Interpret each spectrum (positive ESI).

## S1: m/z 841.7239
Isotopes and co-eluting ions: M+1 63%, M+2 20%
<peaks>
69.070 : 11 C5H9+
71.085 : 17 C5H11+
81.070 : 16 C6H9+
83.085 : 18 C6H11+
85.101 : 15 C6H13+
95.085 : 22 C7H11+
109.101 : 11 C8H13+
563.501 : 23
585.480 : 23
841.721 : 100 C52H98NaO6+ (precursor)
</peaks>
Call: Ion formula C52H98NaO6+; adduct and structure open. Likely class: Glycerolipids. (p = 0.95). RT 25.9 min. Collision energy 30.

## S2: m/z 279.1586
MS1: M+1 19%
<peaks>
57.070 : 5 C4H9+
71.085 : 6 C5H11+
149.023 : 100 C8H5O3+
167.033 : 4
</peaks>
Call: [M+H]+ of C16H22O4; best candidate, uncertain: MEHP, CCCCC(CC)COC(=O)c1ccccc1C(=O)O. Likely class: Benzene and substituted derivatives. (p = 0.66). RT 26.1 min. Collision energy 30.
Ranked candidates for C16H22O4 [M+H]+: MEHP, CCCCC(CC)COC(=O)c1ccccc1C(=O)O, p=0.66 | Octyl hydrogen phthalate, CCCCCCCCOC(=O)c1ccccc1C(=O)O, p=0.04 | none of these, p=0.30

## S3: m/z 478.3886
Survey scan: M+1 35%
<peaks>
88.112 : 100 C5H14N+
</peaks>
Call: Ion formula probably C29H52NO4+. This scan alone may not settle the call. (p = 0.90). RT 26.1 min. Collision energy 30.

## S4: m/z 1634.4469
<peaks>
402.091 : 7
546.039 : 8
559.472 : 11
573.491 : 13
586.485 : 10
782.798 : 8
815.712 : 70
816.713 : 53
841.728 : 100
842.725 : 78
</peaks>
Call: Ion formula probably C104H193O12+. Another ion of the same compound would help confirm this. Much of the strong signal is not assigned to this ion. RT 26.0 min. Collision energy 30.

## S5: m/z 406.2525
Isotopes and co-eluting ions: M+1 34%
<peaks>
92.010 : 1
119.085 : 1 C9H11+
196.111 : 3 C14H14N+
307.752 : 1
391.223 : 1
406.252 : 100 C30H32N+ (precursor)
</peaks>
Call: [M+H]+ of C30H31N; best candidate, uncertain: diAMS, CC(C)(c1ccccc1)c1ccc(Nc2ccc(C(C)(C)c3ccccc3)cc2)cc1. (p = 0.67). RT 26.1 min. Collision energy 30.
Ranked candidates for C30H31N [M+H]+: diAMS, CC(C)(c1ccccc1)c1ccc(Nc2ccc(C(C)(C)c3ccccc3)cc2)cc1, p=0.67 | none of these, p=0.33

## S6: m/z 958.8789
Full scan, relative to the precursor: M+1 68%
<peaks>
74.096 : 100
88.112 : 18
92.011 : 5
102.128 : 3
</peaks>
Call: Ion formula probably C61H116NO6+. (p = 0.60). RT 26.1 min. Collision energy 30.

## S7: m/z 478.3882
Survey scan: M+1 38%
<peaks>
88.112 : 100 C5H14N+
</peaks>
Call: Ion formula probably C29H52NO4+. This scan alone may not settle the call. (p = 0.90). RT 26.0 min. Collision energy 30.

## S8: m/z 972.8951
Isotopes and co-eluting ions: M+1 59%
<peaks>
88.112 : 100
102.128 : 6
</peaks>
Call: Ion formula probably C62H118NO6+. (p = 0.59). RT 26.1 min. Collision energy 30.

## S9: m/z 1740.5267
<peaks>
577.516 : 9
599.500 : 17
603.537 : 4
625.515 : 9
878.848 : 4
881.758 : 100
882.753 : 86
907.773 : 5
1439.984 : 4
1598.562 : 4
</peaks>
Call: Ion formula probably C110H204NaO12+. Another ion of the same compound would help confirm this. Much of the strong signal is not assigned to this ion. RT 26.1 min. Collision energy 30.

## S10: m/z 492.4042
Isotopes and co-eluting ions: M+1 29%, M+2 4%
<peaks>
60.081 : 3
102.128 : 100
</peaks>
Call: Ion formula probably C30H54NO4+. (p = 0.81). RT 26.1 min. Collision energy 30.

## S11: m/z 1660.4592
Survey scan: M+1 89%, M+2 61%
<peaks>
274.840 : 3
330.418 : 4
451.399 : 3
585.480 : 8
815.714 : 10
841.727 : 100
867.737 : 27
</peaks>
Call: Ion formula C104H196NaO12+; adduct and structure open. Another ion of the same compound would help confirm this. Much of the strong signal is not assigned to this ion. RT 26.0 min. Collision energy 30.

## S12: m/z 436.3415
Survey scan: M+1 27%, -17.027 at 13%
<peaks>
57.070 : 11 C4H9+
71.085 : 14 C5H11+
92.012 : 11
131.990 : 3
142.121 : 3
149.023 : 100 C8H5O3+
161.988 : 3
167.034 : 15 C8H7O4+
258.848 : 3
279.956 : 4
</peaks>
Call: Ion C26H46NO4+, likely [M+NH4]+ of C26H42O4; structure open. (p = 0.91). RT 26.1 min. Collision energy 30.
Ranked candidates for C26H42O4 [M+NH4]+: Dinonyl phthalate, CCCCCCCCCOC(=O)c1ccccc1C(=O)OCCCCCCCCC, p=0.11 | Octyl decyl phthalate, CCCCCCCCCCOC(=O)c1ccccc1C(=O)OCCCCCCCC, p=0.05 | 1-O-heptyl 2-O-undecyl benzene-1,2-dicarboxylate, CCCCCCCCCCCOC(=O)c1ccccc1C(=O)OCCCCCCC, p=0.04 | bis(2-ethylheptyl) benzene-1,2-dicarboxylate, CCCCCC(CC)COC(=O)c1ccccc1C(=O)OCC(CC)CCCCC, p=0.03 | none of these, p=0.77

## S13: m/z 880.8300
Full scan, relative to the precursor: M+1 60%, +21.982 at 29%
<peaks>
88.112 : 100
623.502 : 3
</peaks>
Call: Ion formula probably C55H110NO6+. (p = 0.84). RT 25.9 min. Collision energy 30.

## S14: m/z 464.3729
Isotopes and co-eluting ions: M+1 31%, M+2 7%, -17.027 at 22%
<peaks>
74.096 : 100 C4H12N+
</peaks>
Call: Ion formula probably C28H50NO4+. (p = 0.78). RT 26.1 min. Collision energy 30.

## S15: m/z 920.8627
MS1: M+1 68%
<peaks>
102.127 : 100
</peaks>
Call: Ion formula probably C58H114NO6+. (p = 0.78). RT 25.9 min. Collision energy 30.

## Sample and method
Organism: Mus musculus
Instrument: Thermo Q Exactive Orbitrap
Material: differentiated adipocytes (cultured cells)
Strain: 3T3-L1
Dose: 100 uM
Genotype: wild type
Time: 96 h
Treatment: odd-chain fatty acid mix (FA 15:0, FA 17:0)
Dataset: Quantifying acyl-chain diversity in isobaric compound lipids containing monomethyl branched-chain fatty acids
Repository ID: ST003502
